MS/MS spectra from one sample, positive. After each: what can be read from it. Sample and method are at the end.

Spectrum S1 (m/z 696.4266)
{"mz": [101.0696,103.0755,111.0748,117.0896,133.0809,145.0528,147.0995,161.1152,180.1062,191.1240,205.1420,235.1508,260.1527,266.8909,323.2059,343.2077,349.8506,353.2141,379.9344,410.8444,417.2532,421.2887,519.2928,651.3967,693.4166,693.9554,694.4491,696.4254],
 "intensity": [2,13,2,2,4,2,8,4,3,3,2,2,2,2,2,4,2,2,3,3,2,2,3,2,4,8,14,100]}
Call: By mass alone: 101.0696 C4H9N2O+. Formula: undetermined. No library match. It comes off at 5.2 min.

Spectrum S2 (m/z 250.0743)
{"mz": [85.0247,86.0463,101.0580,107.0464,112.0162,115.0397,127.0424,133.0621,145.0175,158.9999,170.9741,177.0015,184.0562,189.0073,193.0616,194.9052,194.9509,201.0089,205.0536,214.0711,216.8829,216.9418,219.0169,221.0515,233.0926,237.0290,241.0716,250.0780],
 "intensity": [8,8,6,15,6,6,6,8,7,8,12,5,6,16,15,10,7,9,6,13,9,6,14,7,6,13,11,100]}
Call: Mass differences fit CH3NO to 205.0536. Formula: undetermined. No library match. It comes off at 2.6 min.

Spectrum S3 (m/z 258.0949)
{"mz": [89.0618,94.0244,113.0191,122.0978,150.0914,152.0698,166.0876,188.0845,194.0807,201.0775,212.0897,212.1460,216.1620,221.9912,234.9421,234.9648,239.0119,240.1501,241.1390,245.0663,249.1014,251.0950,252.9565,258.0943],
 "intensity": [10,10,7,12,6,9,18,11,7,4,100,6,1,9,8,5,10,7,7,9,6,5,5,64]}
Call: Mass differences fit CH2O2 to 212.0897. By mass alone: 122.0978 C8H12N+. Candidate ion formulas, none certain: C12H14F2NO3+ (score 0.35, explains 59%); C11H16NO6+ (score 0.15, explains 45%). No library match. It comes off at 3.2 min.

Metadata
Organism or sample type: Homo sapiens
MS platform: maXis
Clinical group: healthy
Material: facial skin swab
Method: C18 reverse phase, ESI positive, maXis
Extract: ethanol-water 1:1
Project: Shiseido skin samples
Tags: skin, beauty products
Repository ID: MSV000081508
